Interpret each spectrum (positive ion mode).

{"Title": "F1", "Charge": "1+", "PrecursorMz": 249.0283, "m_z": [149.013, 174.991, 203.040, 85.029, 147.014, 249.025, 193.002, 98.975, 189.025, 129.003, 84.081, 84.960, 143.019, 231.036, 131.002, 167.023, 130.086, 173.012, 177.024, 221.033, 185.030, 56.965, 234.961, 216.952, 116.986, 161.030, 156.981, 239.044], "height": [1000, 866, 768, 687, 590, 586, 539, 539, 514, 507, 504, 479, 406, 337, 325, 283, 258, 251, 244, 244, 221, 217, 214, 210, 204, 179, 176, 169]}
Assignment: Neutral losses: CO to 221.033, C5H8O4 to 116.986. Low-mass fragments fit 85.029 C4H5O2+, 84.081 C5H10N+. Commonly read as 84.081 (lysine or pipecolate immonium), though other structures fit. tR 0.3 min.

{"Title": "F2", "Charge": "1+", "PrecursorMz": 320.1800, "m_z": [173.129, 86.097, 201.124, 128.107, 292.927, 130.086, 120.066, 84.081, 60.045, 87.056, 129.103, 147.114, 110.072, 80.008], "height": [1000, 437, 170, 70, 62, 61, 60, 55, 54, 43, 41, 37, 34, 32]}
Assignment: Ion C13H26N3O6+, likely [M+H]+ of C13H25N3O6; structure open. Class: Polypeptides. Confidence 0.98. tR 0.5 min.
Annotated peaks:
- 201.124 = C9H17N2O3+
- 173.129 = C8H17N2O2+
- 130.086 = C6H12NO2+
- 129.103 = C6H13N2O+
- 128.107 = C7H14NO+
- 120.066 = C4H10NO3+
- 87.056 = C3H7N2O+
- 86.097 = C5H12N+
- 84.081 = C5H10N+
- 60.045 = C2H6NO+
Ranked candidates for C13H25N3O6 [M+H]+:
- Ser-Ile-Thr, CCC(C)C(NC(=O)C(N)CO)C(=O)NC(C(=O)O)C(C)O (0.30)
- Ser-Leu-Thr, CC(C)CC(NC(=O)C(N)CO)C(=O)NC(C(=O)O)C(C)O (0.07)
- not listed (0.63)

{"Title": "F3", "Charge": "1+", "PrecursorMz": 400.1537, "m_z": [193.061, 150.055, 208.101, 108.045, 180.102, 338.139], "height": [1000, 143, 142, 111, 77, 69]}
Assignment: Ranked ion formulas (unconfirmed): C17H26N3O6S+ 0.63. If right, neutral C17H25N3O6S, [M+H]+. Assuming C17H26N3O6S+: main product ions: 208.101 C8H18NO3S+, 193.061 C9H9N2O3+, 180.102 C10H14NO2+, 150.055 C8H8NO2+, 108.045 C6H6NO+. tR 2.2 min.

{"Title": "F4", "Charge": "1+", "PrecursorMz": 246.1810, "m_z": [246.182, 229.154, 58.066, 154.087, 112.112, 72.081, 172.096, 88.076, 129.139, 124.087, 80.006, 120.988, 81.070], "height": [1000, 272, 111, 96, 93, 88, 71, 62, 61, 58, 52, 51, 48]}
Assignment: [M+H]+ of C11H23N3O3, probably N8-succinylspermidine, NCCCNCCCCNC(=O)CCC(=O)O. Class: Carboxylic acids and derivatives. Confidence 0.79. tR 3.0 min.
Annotated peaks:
- 246.182 = C11H24N3O3+ precursor
- 229.154 = C11H21N2O3+ loss of NH3
- 172.096 = C8H14NO3+ from *CCCCNC(=O)CCC(=O)O
- 154.087 = C8H12NO2+ loss of C3H12N2O
- 129.139 = C7H17N2+ from *CCCCNCCCN
- 124.087 = C6H10N3+
- 112.112 = C7H14N+
- 88.076 = C4H10NO+
- 81.070 = C6H9+
- 72.081 = C4H10N+
- 58.066 = C3H8N+
Ranked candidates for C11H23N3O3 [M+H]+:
- N8-succinylspermidine, NCCCNCCCCNC(=O)CCC(=O)O (0.79)
- not listed (0.21)

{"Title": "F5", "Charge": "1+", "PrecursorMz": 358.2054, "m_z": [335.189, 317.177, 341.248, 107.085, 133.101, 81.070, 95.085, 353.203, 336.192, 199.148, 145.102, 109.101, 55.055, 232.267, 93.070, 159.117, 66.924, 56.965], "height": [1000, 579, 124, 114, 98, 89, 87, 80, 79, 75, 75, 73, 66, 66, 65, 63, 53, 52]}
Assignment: Low-mass fragments fit 159.117 C12H15+, 145.102 C11H13+, 133.101 C10H13+, 109.101 C8H13+, 107.085 C8H11+, 95.085 C7H11+, 93.070 C7H9+, 81.070 C6H9+, 55.055 C4H7+. tR 4.8 min.

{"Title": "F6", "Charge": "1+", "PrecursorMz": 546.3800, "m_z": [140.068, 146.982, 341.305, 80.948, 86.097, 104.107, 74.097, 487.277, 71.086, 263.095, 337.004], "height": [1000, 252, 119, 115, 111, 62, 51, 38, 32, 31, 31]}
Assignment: Low-mass fragments fit 104.107 C5H14NO+, 86.097 C5H12N+, 74.097 C4H12N+. tR 6.7 min.

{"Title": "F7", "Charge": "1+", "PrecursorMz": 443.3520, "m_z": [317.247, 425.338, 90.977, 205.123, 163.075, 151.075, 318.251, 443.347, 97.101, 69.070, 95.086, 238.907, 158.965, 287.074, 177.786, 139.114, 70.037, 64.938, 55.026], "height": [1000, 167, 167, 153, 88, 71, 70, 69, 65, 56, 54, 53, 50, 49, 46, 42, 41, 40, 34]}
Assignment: Ranked ion formulas (unconfirmed): C29H47O3+ 0.93. Assuming C29H47O3+: fragments: 317.247 C21H33O2+, 205.123 C13H17O2+, 163.075 C10H11O2+, 151.075 C9H11O2+, 97.101 C7H13+, 95.086 C7H11+, 69.070 C5H9+. tR 7.9 min.

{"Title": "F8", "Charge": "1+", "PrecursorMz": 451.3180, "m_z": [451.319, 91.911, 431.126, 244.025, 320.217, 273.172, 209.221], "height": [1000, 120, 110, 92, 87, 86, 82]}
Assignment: The ion is C28H44NaO3+. Another ion of the same compound would help confirm this. tR 8.4 min.

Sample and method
Organism or sample type: Rattus norvegicus
Instrument: Q Exactive
Preparation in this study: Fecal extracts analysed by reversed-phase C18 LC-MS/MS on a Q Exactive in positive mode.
Treatment: control diet
Setting: normal light-dark cycle
Material: feces
Title: ONR Primary - Rat - fecal
Keywords: ONR, Stool, metabolomics, sleep, GNPS
